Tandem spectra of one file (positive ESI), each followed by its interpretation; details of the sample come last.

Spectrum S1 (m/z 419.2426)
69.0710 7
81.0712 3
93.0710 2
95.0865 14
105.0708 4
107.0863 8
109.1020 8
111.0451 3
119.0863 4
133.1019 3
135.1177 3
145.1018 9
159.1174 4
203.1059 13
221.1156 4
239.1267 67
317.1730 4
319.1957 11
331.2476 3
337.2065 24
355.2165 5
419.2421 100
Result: Tentative composition C22H36NaO6+. Observed at 4.9 min.
Peak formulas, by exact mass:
69.0710 = C5H9+
81.0712 = C6H9+
95.0865 = C7H11+
105.0708 = C8H9+
107.0863 = C8H11+
109.1020 = C8H13+
111.0451 = C6H7O2+
119.0863 = C9H11+
133.1019 = C10H13+
135.1177 = C10H15+
145.1018 = C11H13+
159.1174 = C12H15+
221.1156 = C11H18NaO3+ (loss of C11H18O3)
317.1730 = C17H26NaO4+ (loss of C5H10O2)
419.2421 = C22H36NaO6+ (precursor)

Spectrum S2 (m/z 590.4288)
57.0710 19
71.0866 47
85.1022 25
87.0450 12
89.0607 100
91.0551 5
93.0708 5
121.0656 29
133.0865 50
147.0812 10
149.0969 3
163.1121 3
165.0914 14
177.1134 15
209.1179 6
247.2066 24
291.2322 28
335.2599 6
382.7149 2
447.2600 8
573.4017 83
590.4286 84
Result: Tentatively CCCCCCCCCc1ccc(OCCOCCOCCOCCOCCOCCOCCOCCO)cc1 or a related isomer (C31H56O9, [M+NH4]+). Class: Phenol ethers. Observed at 5.1 min.
Possible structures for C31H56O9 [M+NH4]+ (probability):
CCCCCCCCCc1ccc(OCCOCCOCCOCCOCCOCCOCCOCCO)cc1, p=0.42
CCCCCCC(C)(C)c1ccc(OCCOCCOCCOCCOCCOCCOCCOCCO)cc1, p=0.07
CCC(C)CCC(CC)c1ccc(OCCOCCOCCOCCOCCOCCOCCOCCO)cc1, p=0.03
other, p=0.48
Peak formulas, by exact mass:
57.0710 = C4H9+
71.0866 = C5H11+
85.1022 = C6H13+
87.0450 = C4H7O2+
91.0551 = C7H7+
93.0708 = C7H9+
121.0656 = C8H9O+
147.0812 = C10H11O+
165.0914 = C10H13O2+
209.1179 = C12H17O3+
247.2066 = C17H27O+
291.2322 = C19H31O2+
447.2600 = C22H39O9+ (loss of C9H21N)
573.4017 = C31H57O9+ (loss of NH3)
590.4286 = C31H60NO9+ (precursor)

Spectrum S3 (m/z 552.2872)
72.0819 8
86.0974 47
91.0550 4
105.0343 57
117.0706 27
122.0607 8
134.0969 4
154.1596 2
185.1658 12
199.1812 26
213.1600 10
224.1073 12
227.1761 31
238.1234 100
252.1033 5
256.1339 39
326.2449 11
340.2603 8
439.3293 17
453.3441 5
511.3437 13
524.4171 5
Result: C34H38N3O4+; most likely C34H34N2O4 as [M+NH4]+. No structure assigned. Observed at 4.4 min.
Possible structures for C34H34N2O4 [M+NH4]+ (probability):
O=C(NC(COC(=O)C(CCCc1ccccc1)NC(=O)c1ccccc1)Cc1ccccc1)c1ccccc1 (in silico), p=0.14
other, p=0.86
Peak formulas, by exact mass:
72.0819 = C4H10N+
86.0974 = C5H12N+
105.0343 = C7H5O+
117.0706 = C9H9+
122.0607 = C7H8NO+
134.0969 = C9H12N+
185.1658 = C10H21N2O+
199.1812 = C11H23N2O+
213.1600 = C11H21N2O2+
224.1073 = C15H14NO+
227.1761 = C12H23N2O2+
238.1234 = C16H16NO+
252.1033 = C16H14NO2+
256.1339 = C16H18NO2+

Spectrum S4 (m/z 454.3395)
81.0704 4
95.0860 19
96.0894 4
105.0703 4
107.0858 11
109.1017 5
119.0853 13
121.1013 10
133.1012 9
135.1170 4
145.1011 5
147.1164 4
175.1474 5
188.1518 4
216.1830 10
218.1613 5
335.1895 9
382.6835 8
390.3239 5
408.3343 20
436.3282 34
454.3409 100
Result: Ion formula C30H45O3+; adduct and structure open. What was isolated is the M+1 isotope of that ion. Observed at 4.5 min.

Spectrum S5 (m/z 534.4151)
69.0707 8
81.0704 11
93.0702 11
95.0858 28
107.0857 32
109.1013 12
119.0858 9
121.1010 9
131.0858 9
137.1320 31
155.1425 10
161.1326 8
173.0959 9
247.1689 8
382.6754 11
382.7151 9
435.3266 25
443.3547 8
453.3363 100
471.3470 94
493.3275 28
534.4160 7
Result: Tentative composition C32H56NO5+. Observed at 4.2 min.
Peak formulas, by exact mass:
69.0707 = C5H9+
81.0704 = C6H9+
93.0702 = C7H9+
95.0858 = C7H11+
107.0857 = C8H11+
109.1013 = C8H13+
119.0858 = C9H11+
131.0858 = C10H11+
137.1320 = C10H17+
155.1425 = C10H19O+
161.1326 = C12H17+
173.0959 = C12H13O+
247.1689 = C16H23O2+
435.3266 = C30H43O2+ (loss of C2H13NO3)
443.3547 = C29H47O3+ (loss of C3H9NO2)
453.3363 = C30H45O3+ (loss of C2H11NO2)
471.3470 = C30H47O4+ (loss of C2H9NO)
534.4160 = C32H56NO5+ (precursor)

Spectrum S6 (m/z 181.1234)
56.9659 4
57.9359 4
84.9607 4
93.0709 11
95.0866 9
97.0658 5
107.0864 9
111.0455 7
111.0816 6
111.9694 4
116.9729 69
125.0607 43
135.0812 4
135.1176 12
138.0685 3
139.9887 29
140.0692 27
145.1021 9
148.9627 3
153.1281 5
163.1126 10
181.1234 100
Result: Ion formula C11H17O2+; adduct and structure open. This scan alone may not settle the call. Observed at 4.9 min.

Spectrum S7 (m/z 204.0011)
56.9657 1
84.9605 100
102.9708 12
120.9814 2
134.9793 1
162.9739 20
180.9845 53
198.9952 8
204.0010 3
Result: Reads as inorganic or metal-containing ion. Observed at 4.4 min.

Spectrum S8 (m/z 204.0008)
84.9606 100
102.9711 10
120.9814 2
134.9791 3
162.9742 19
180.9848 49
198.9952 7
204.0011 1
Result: Reads as inorganic or metal-containing ion. Observed at 4.8 min.

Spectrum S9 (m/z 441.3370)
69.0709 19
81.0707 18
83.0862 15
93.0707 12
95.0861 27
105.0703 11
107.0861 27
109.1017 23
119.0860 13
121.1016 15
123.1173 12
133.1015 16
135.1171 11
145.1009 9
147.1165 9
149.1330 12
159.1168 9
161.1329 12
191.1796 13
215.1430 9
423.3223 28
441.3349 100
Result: Ion formula C29H45O3+; adduct and structure open. Observed at 5.1 min.
Peak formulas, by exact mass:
69.0709 = C5H9+
81.0707 = C6H9+
83.0862 = C6H11+
93.0707 = C7H9+
95.0861 = C7H11+
105.0703 = C8H9+
107.0861 = C8H11+
109.1017 = C8H13+
119.0860 = C9H11+
123.1173 = C9H15+
133.1015 = C10H13+
135.1171 = C10H15+
145.1009 = C11H13+
147.1165 = C11H15+
149.1330 = C11H17+
159.1168 = C12H15+
161.1329 = C12H17+
191.1796 = C14H23+
215.1430 = C15H19O+
441.3349 = C29H45O3+ (precursor)

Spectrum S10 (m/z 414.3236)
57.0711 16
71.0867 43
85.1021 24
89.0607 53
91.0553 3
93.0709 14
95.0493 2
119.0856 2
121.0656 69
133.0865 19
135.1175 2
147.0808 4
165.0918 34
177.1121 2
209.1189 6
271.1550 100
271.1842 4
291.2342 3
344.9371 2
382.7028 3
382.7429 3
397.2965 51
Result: C23H44NO5+; most likely C23H40O5 as [M+NH4]+. No structure assigned. Observed at 5.2 min.
Possible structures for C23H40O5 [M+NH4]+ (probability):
CCCCCCC(C)(C)c1ccc(OCCOCCOCCOCCO)cc1, p=0.30
other, p=0.70
Peak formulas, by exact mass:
57.0711 = C4H9+
71.0867 = C5H11+
85.1021 = C6H13+
93.0709 = C7H9+
121.0656 = C8H9O+
165.0918 = C10H13O2+
209.1189 = C12H17O3+
271.1550 = C14H23O5+ (loss of C9H21N)
397.2965 = C23H41O5+ (loss of NH3)

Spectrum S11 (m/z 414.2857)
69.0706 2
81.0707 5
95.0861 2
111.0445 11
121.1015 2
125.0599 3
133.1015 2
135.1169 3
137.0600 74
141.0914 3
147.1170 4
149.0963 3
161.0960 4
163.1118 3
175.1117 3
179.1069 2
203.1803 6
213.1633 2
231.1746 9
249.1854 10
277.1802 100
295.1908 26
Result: C22H40NO6+; most likely C22H36O6 as [M+NH4]+. No structure assigned. This scan alone may not settle the call. Observed at 4.8 min.
Peak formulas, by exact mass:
81.0707 = C6H9+
111.0445 = C6H7O2+
137.0600 = C8H9O2+
147.1170 = C11H15+
203.1803 = C15H23+
249.1854 = C16H25O2+ (loss of C6H15NO4)
295.1908 = C17H27O4+ (loss of C5H13NO2)

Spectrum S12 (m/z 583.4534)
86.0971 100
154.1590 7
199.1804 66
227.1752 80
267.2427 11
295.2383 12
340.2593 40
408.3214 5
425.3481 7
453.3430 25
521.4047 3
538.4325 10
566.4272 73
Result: Tentative composition C30H59N6O5+. Observed at 4.6 min.
Possible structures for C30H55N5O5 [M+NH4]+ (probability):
Viscumamide, CCC(C)C1NC(=O)C(CC(C)C)NC(=O)C(C(C)CC)NC(=O)C(CC(C)C)NC(=O)C(CC(C)C)NC1=O, p=0.15
CC(C)CC1NC(=O)C(CC(C)C)NC(=O)C(CC(C)C)NC(=O)C(CC(C)C)NC(=O)C(CC(C)C)NC1=O, p=0.05
other, p=0.80
Peak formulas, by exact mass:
86.0971 = C5H12N+
154.1590 = C10H20N+
199.1804 = C11H23N2O+
227.1752 = C12H23N2O2+
295.2383 = C17H31N2O2+
453.3430 = C24H45N4O4+ (loss of C6H14N2O)
538.4325 = C29H56N5O4+ (loss of CH3NO)
566.4272 = C30H56N5O5+ (loss of NH3)

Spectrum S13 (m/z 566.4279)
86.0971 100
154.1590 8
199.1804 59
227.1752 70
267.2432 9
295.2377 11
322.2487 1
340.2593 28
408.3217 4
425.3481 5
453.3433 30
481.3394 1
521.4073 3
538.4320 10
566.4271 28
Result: Tentatively Viscumamide, CCC(C)C1NC(=O)C(CC(C)C)NC(=O)C(C(C)CC)NC(=O)C(CC(C)C)NC(=O)C(CC(C)C)NC1=O or a related isomer (C30H55N5O5, [M+H]+). Class: Carboxylic acids and derivatives. Observed at 4.6 min.
Possible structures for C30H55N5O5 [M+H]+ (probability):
CC(C)CC1NC(=O)C(CC(C)C)NC(=O)C(CC(C)C)NC(=O)C(CC(C)C)NC(=O)C(CC(C)C)NC1=O, p=0.30
Viscumamide, CCC(C)C1NC(=O)C(CC(C)C)NC(=O)C(C(C)CC)NC(=O)C(CC(C)C)NC(=O)C(CC(C)C)NC1=O, p=0.15
Clavatustide C, CCC(C)C1NC(=O)C(CC(C)C)NC(=O)C(CC(C)C)NC(=O)C(CC(C)C)NC(=O)C(C(C)CC)NC1=O, p=0.08
other, p=0.47
Peak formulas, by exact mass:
86.0971 = C5H12N+
154.1590 = C10H20N+
199.1804 = C11H23N2O+
227.1752 = C12H23N2O2+
267.2432 = C16H31N2O+
425.3481 = C23H45N4O3+ (loss of C7H11NO2)
453.3433 = C24H45N4O4+ (loss of C6H11NO)
538.4320 = C29H56N5O4+ (loss of CO)
566.4271 = C30H56N5O5+ (precursor)

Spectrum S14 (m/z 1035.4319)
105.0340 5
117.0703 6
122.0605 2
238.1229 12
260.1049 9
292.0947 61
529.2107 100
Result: Ion formula C64H60N4NaO8+; adduct and structure open. Much of the strong signal is not assigned to this ion. Observed at 4.3 min.

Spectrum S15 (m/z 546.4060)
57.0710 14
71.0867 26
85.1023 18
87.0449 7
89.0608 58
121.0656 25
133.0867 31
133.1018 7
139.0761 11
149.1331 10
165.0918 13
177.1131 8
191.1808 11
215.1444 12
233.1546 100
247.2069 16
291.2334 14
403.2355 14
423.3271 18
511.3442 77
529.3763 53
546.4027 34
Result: C29H56NO8+; most likely C29H52O8 as [M+NH4]+. No structure assigned. This scan alone may not settle the call. Observed at 5.2 min.
Possible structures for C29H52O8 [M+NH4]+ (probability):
CCCCCCCCCc1ccc(OCCOCCOCCOCCOCCOCCOCCO)cc1, p=0.49
CCCCCCC(C)(C)c1ccc(OCCOCCOCCOCCOCCOCCOCCO)cc1, p=0.08
CCC(C)CCC(CC)c1ccc(OCCOCCOCCOCCOCCOCCOCCO)cc1, p=0.03
other, p=0.40
Peak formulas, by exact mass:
57.0710 = C4H9+
71.0867 = C5H11+
85.1023 = C6H13+
87.0449 = C4H7O2+
121.0656 = C8H9O+
133.1018 = C10H13+
139.0761 = C8H11O2+
149.1331 = C11H17+
165.0918 = C10H13O2+
191.1808 = C14H23+
215.1444 = C15H19O+
233.1546 = C15H21O2+
247.2069 = C17H27O+
291.2334 = C19H31O2+
403.2355 = C20H35O8+ (loss of C9H21N)
529.3763 = C29H53O8+ (loss of NH3)
546.4027 = C29H56NO8+ (precursor)

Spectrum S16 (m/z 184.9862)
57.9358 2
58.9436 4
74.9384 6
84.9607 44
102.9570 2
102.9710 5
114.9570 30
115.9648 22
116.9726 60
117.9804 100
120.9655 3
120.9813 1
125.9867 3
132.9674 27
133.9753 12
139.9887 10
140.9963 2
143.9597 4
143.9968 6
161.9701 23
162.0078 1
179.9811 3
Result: Reads as inorganic or metal-containing ion. Observed at 4.2 min.

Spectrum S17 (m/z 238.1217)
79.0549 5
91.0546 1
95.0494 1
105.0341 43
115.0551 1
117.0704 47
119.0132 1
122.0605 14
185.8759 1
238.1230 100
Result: [M+H]+ of C16H15NO; best candidate, uncertain: N-(2,3-dihydro-1H-inden-2-yl)benzamide, O=C(NC1Cc2ccccc2C1)c1ccccc1. Observed at 4.3 min.
Possible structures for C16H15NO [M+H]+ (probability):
N-(2,3-dihydro-1H-inden-2-yl)benzamide, O=C(NC1Cc2ccccc2C1)c1ccccc1, p=0.68
other, p=0.32
Peak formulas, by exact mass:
79.0549 = C6H7+ (loss of C10H9NO)
105.0341 = C7H5O+ (loss of C9H11N)
117.0704 = C9H9+ (loss of C7H7NO)
122.0605 = C7H8NO+ (loss of C9H8)
238.1230 = C16H16NO+ (precursor)

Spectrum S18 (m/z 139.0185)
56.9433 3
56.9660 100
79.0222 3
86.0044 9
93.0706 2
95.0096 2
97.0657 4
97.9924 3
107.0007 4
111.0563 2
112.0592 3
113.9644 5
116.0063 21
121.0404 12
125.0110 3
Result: Probably not a sample metabolite as such: calcium adduct ion, CaC4H7N2O+. Observed at 4.9 min.

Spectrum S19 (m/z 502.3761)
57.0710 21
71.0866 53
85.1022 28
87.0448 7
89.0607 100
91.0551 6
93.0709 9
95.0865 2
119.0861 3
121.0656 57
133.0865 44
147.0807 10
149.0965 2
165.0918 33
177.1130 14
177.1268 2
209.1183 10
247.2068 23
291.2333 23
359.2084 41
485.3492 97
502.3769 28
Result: Tentatively CCCCCCCCCc1ccc(OCCOCCOCCOCCOCCOCCO)cc1 or a related isomer (C27H48O7, [M+NH4]+). Class: Benzene and substituted derivatives. Observed at 5.1 min.
Possible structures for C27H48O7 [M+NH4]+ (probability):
CCCCCCC(C)(C)c1ccc(OCCOCCOCCOCCOCCOCCO)cc1, p=0.21
CCCCCCCCCc1ccc(OCCOCCOCCOCCOCCOCCO)cc1, p=0.14
other, p=0.65
Peak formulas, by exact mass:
57.0710 = C4H9+
71.0866 = C5H11+
85.1022 = C6H13+
87.0448 = C4H7O2+
91.0551 = C7H7+
93.0709 = C7H9+
121.0656 = C8H9O+
147.0807 = C10H11O+
165.0918 = C10H13O2+
209.1183 = C12H17O3+
247.2068 = C17H27O+
359.2084 = C18H31O7+ (loss of C9H21N)
485.3492 = C27H49O7+ (loss of NH3)
502.3769 = C27H52NO7+ (precursor)

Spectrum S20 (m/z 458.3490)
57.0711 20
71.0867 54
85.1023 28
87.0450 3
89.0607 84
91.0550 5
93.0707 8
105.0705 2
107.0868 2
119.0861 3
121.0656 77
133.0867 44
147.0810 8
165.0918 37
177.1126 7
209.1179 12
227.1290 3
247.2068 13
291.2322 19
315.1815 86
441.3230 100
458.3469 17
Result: Tentatively CCCCCCC(C)(C)c1ccc(OCCOCCOCCOCCOCCO)cc1 or a related isomer (C25H44O6, [M+NH4]+). Class: Benzene and substituted derivatives. Observed at 5.2 min.
Possible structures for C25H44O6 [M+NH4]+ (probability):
CCCCCCC(C)(C)c1ccc(OCCOCCOCCOCCOCCO)cc1, p=0.40
CCCCCCCCCc1ccc(OCCOCCOCCOCCOCCO)cc1, p=0.12
CCC(C)CCC(CC)c1ccc(OCCOCCOCCOCCOCCO)cc1, p=0.03
other, p=0.45
Peak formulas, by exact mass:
57.0711 = C4H9+
71.0867 = C5H11+
85.1023 = C6H13+
91.0550 = C7H7+
93.0707 = C7H9+
121.0656 = C8H9O+
147.0810 = C10H11O+
165.0918 = C10H13O2+
209.1179 = C12H17O3+
247.2068 = C17H27O+
315.1815 = C16H27O6+ (loss of C9H21N)
441.3230 = C25H45O6+ (loss of NH3)
458.3469 = C25H48NO6+ (precursor)

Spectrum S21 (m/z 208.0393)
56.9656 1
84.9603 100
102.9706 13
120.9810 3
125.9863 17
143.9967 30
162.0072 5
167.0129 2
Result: Probably not a sample metabolite as such: calcium adduct ion, CaC7H10N3O2+. Observed at 4.5 min.

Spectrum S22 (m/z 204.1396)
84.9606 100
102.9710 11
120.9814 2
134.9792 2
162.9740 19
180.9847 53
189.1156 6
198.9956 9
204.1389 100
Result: Reads as inorganic or metal-containing ion. Observed at 4.4 min.

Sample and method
Organism: Tabernaemontana crassa
Mass spectrometer: Q Exactive
Extract: ethyl acetate (100%)
Material: leaves
Method: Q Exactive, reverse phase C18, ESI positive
Title: sdiv ecometabolomics toydataset
